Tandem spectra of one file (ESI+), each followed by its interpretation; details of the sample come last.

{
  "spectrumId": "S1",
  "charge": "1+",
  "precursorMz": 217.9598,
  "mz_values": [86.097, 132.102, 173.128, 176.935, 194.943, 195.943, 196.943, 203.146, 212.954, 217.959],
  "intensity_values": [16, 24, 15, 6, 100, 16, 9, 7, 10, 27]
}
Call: Reads as inorganic or metal-containing ion. tR 34 s.

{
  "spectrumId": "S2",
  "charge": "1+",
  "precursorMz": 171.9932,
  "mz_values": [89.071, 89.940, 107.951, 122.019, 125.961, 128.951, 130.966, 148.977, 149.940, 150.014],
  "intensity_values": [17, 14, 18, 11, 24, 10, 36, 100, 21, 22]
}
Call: Reads as inorganic or metal-containing ion. tR 33 s.

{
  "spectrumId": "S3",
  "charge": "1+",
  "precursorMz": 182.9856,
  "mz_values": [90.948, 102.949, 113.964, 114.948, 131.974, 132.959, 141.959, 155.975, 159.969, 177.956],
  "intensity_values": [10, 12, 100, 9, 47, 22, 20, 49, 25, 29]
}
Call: Reads as inorganic or metal-containing ion. tR 8 s.

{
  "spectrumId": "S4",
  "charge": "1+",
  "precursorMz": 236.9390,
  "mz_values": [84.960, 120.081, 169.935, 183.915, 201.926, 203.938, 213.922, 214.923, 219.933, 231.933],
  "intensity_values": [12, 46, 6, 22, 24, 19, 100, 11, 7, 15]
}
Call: Reads as inorganic or metal-containing ion. tR 33 s.

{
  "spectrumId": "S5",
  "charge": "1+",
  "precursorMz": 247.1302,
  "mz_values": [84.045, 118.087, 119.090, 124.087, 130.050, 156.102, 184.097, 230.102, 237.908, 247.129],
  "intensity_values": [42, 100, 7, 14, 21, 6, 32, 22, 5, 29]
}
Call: [M+H]+ of C10H18N2O5, probably gamma-glutamylvaline, CC(C)C(NC(=O)CCC(N)C(=O)O)C(=O)O. Likely class: Carboxylic acids and derivatives. tR 30 s.
Candidates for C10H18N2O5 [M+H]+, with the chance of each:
gamma-glutamylvaline, CC(C)C(NC(=O)CCC(N)C(=O)O)C(=O)O, p=0.71
2-amino-5-[[(1S)-1-carboxybutyl]amino]-5-oxopentanoic acid, CCCC(NC(=O)CCC(N)C(=O)O)C(=O)O, p=0.08
other, p=0.21
Peak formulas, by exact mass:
247.129 = precursor
230.102 = C10H16NO5+ (loss of NH3)
184.097 = C9H14NO3+ (loss of CH5NO2)
156.102 = C8H14NO2+ (loss of C2H5NO3)
130.050 = C5H8NO3+ (loss of C5H11NO2)
118.087 = C5H12NO2+ (loss of C5H7NO3)
84.045 = C4H6NO+ (loss of C6H13NO4)

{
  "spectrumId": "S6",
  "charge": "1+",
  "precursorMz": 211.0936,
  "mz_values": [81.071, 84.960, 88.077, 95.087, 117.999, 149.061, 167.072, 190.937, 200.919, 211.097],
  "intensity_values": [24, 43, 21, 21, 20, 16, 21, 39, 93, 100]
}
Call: No confident formula. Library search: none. tR 34 s.

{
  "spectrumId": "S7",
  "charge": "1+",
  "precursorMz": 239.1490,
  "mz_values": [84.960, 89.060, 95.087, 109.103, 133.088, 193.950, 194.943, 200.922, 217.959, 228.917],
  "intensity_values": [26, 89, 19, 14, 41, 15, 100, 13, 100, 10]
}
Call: The ion is C10H23O6+. Some main peaks are unassigned, so the spectrum may be mixed. tR 35 s.

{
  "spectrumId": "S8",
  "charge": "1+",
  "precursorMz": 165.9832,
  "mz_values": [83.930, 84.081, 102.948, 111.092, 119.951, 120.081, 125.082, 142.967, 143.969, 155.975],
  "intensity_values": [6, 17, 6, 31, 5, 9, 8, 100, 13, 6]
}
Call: Reads as inorganic or metal-containing ion. This scan alone may not settle the call. tR 7 s.

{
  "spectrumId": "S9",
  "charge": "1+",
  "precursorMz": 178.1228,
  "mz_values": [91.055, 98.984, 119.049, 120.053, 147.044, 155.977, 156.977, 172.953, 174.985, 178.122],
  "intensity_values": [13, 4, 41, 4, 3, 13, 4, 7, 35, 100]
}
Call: Best ion formula, uncertain: C11H16NO+. tR 31 s.

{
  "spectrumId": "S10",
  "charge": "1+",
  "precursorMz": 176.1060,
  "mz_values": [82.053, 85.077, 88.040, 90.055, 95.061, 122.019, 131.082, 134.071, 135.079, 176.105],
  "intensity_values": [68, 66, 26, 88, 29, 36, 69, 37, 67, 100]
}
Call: No confident formula. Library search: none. tR 6 s.

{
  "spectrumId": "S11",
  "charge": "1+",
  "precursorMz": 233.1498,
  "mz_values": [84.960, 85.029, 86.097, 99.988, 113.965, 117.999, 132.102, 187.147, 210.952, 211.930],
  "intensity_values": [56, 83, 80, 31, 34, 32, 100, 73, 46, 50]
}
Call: Small ions: 86.097 C5H12N+, 85.029 C4H5O2+. Formula candidates: C10H21N2O4+ 0.39. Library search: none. tR 31 s.

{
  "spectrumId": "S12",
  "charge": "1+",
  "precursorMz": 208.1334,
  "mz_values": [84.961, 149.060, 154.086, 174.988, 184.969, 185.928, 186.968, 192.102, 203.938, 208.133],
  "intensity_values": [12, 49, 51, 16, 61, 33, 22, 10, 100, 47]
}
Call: Best ion formula, uncertain: C12H18NO2+. Some main peaks are unassigned, so the spectrum may be mixed. tR 36 s.

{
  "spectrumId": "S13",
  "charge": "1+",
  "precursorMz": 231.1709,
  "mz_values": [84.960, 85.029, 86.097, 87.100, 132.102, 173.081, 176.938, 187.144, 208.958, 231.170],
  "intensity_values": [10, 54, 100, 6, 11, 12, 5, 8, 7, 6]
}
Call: C11H23N2O3+; most likely C11H22N2O3 as [M+H]+. No structure assigned. Likely class: Carboxylic acids and derivatives. tR 37 s.
Candidates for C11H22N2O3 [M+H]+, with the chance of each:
H-Ile-Val-OH, CCC(C)C(N)C(=O)NC(C(=O)O)C(C)C, p=0.11
Leucylvaline, CC(C)CC(N)C(=O)NC(C(=O)O)C(C)C, p=0.05
other, p=0.84
Peak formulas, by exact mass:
231.170 = precursor
187.144 = C9H19N2O2+ (loss of C2H4O)
132.102 = C6H14NO2+ (loss of C5H9NO)
86.097 = C5H12N+ (loss of C6H11NO3)
85.029 = C4H5O2+ (loss of C7H18N2O)

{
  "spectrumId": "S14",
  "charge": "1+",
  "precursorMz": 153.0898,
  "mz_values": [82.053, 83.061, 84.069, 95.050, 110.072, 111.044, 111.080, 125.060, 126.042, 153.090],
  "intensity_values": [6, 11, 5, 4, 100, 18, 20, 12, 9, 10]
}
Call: C9H13O2+; most likely C9H12O2 as [M+H]+. No structure assigned. tR 12 s.
Candidates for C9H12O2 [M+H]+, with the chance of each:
3,5-Dimethoxytoluene, COc1cc(C)cc(OC)c1, p=0.18
Trimethylhydroquinone, Cc1cc(O)c(C)c(C)c1O, p=0.07
4-methyl-2-propylcyclopent-4-ene-1,3-dione, CCCC1C(=O)C=C(C)C1=O, p=0.07
1-(5-methoxycyclohexa-1,4-dien-1-yl)ethanone, COC1=CCC=C(C(C)=O)C1, p=0.05
other, p=0.63
Peak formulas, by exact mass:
153.090 = precursor
125.060 = C7H9O2+ (loss of C2H4)
111.080 = C7H11O+ (loss of C2H2O)
111.044 = C6H7O2+ (loss of C3H6)
95.050 = C6H7O+ (loss of C3H6O)

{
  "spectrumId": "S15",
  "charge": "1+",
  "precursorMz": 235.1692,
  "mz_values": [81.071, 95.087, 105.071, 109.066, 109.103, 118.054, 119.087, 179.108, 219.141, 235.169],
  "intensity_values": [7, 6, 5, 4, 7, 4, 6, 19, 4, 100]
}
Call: The ion is C15H23O2+. This scan alone may not settle the call. tR 14 s.

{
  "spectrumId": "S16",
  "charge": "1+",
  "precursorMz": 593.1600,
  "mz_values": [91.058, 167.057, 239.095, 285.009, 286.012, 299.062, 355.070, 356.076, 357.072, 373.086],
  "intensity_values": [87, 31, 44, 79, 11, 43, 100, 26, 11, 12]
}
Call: Reads as siloxane background ion. tR 17 s.

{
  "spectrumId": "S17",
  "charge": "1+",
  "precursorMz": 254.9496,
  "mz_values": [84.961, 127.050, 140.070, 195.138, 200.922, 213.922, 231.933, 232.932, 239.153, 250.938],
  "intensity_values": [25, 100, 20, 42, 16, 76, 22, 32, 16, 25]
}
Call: Reads as inorganic or metal-containing ion. tR 34 s.

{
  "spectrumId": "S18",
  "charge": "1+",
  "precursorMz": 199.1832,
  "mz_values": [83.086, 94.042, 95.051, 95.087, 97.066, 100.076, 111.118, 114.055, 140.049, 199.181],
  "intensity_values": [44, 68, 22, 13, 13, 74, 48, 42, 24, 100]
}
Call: Small ions: 95.087 C7H11+. No confident formula. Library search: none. tR 14 s.

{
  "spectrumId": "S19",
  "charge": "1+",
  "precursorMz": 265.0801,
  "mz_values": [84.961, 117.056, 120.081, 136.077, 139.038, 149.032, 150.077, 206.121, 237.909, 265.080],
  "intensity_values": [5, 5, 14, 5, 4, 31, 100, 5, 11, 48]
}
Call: [M+Na]+ of C10H14N2O5, probably Thymidine, Cc1cn(C2CC(O)C(CO)O2)c(=O)[nH]c1=O. Likely class: Pyrimidine nucleosides. tR 32 s.
Candidates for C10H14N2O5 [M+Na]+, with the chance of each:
Thymidine, Cc1cn(C2CC(O)C(CO)O2)c(=O)[nH]c1=O, p=0.74
other, p=0.26
Peak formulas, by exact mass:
265.080 = precursor
150.077 = C5H12NO4+ (loss of C5H2NNaO)
149.032 = C5H6N2NaO2+ (loss of C5H8O3)
139.038 = C7H7O3+ (loss of C3H7N2NaO2)
120.081 = C8H10N+ (loss of C2H4NNaO5)

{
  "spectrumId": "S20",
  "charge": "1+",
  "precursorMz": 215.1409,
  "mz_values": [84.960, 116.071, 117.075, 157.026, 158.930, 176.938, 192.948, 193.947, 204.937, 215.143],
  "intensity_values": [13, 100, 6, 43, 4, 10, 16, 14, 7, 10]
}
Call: Best ion formula, uncertain: C10H19N2O3+. This scan alone may not settle the call. tR 33 s.
Peak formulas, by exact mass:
116.071 = C5H10NO2+ (loss of C5H9NO)

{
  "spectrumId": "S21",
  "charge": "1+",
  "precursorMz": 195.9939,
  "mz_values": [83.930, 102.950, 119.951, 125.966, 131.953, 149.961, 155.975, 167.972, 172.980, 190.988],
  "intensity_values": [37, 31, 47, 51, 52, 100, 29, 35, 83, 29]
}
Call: Reads as inorganic or metal-containing ion. tR 4 s.

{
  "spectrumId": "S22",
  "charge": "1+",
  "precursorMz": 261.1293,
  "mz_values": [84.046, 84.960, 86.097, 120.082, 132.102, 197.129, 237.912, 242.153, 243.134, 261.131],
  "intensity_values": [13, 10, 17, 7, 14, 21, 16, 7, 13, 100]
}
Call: Small ions: 86.097 C5H12N+. No confident formula. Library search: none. tR 34 s.

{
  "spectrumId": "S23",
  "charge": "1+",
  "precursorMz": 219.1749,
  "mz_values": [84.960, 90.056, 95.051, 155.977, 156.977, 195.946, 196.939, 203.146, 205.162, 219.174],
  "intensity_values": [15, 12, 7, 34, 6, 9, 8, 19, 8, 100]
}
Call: Best ion formula, uncertain: C15H23O+. This scan alone may not settle the call. tR 10 s.

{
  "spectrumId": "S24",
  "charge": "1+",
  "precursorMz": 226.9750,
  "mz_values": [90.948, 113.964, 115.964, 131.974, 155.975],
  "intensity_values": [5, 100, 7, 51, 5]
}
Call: Reads as inorganic or metal-containing ion. tR 5 s.

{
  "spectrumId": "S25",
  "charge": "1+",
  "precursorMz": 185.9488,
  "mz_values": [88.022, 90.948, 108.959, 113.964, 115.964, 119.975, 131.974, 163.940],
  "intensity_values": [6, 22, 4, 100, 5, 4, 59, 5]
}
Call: Reads as inorganic or metal-containing ion. tR 7 s.

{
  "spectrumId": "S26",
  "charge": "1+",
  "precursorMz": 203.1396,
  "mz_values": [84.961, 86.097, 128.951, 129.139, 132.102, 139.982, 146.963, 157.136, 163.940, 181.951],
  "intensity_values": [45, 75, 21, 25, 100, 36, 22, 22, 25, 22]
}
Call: C9H19N2O3+; most likely C9H18N2O3 as [M+H]+. No structure assigned. tR 31 s.

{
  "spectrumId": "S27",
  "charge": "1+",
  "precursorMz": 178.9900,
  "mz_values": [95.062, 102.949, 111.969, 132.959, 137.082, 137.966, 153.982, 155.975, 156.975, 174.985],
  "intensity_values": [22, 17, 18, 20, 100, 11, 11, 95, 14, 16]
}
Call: Reads as inorganic or metal-containing ion. tR 4 s.

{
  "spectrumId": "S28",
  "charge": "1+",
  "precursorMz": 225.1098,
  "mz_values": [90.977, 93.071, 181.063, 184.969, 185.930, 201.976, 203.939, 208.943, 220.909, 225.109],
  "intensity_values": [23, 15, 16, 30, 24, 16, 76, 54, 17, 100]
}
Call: C10H18NaO4+; most likely C10H18O4 as [M+Na]+. No structure assigned. Some main peaks are unassigned, so the spectrum may be mixed. tR 39 s.

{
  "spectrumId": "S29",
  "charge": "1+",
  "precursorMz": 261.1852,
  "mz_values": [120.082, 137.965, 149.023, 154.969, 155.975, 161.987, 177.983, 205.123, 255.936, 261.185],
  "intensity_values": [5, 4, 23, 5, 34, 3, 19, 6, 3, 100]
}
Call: Losses from the precursor: C4H8 to 205.123. No confident formula. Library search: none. tR 6 s.

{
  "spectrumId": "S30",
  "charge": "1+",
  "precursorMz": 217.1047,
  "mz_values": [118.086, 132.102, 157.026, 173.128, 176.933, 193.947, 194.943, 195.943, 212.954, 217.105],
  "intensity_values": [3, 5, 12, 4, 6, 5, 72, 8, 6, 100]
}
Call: Reads as inorganic or metal-containing ion. tR 30 s.

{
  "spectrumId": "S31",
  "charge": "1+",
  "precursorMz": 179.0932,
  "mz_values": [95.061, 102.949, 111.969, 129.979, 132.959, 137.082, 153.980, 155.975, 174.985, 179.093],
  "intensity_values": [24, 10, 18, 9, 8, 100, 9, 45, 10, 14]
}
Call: Best ion formula, uncertain: C8H11N4O+. Another ion of the same compound would help confirm this. tR 7 s.
Peak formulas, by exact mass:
179.093 = precursor
137.082 = C6H9N4+ (loss of C2H2O)
95.061 = C5H7N2+ (loss of C3H4N2O)

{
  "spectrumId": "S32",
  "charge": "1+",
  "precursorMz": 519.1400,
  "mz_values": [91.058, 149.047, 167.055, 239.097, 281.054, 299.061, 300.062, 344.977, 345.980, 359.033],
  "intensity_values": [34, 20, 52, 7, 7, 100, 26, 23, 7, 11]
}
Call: Reads as siloxane background ion. tR 12 s.

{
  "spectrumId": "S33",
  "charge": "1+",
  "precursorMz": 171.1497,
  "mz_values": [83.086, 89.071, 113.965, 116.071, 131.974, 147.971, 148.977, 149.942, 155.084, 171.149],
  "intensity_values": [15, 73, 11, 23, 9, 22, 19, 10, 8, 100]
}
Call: C9H19N2O+; most likely C9H18N2O as [M+H]+. No structure assigned. tR 4 s.

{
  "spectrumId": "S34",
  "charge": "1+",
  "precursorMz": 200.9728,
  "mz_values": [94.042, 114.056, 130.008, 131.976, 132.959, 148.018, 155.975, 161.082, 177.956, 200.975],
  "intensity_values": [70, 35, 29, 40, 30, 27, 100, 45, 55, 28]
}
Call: Reads as inorganic or metal-containing ion. tR 8 s.

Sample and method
Organism listed for the study: Homo sapiens
MS platform: Q Exactive
Preparation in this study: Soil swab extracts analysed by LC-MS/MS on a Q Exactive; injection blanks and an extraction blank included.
Health: pre rupture
Setting: pine forest
Treatment: corpse decomposition
Material: soil beneath corpse left hip
Time: 0 days since placement
Title: Soil from Forensics Body Decomposition Project
